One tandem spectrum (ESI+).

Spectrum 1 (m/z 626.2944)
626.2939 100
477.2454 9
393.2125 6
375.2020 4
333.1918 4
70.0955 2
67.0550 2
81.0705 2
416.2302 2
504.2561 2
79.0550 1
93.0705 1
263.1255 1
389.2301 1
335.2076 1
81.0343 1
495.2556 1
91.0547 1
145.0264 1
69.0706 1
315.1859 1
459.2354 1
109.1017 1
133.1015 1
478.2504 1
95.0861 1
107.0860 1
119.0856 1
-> By mass alone: 133.1015 C10H13+, 119.0856 C9H11+, 109.1017 C8H13+, 107.0860 C8H11+, 95.0861 C7H11+, 93.0705 C7H9+, 91.0547 C7H7+, 81.0705 C6H9+, 81.0343 C5H5O+, 79.0550 C6H7+, 69.0706 C5H9+, 67.0550 C5H7+. CE 27.5.

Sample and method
Study organism: Macadamia ternifolia
Instrument: Q Exactive
Data set: Reference metabolome of Macadamia ternifolia, several tissues, redundant spectra removed
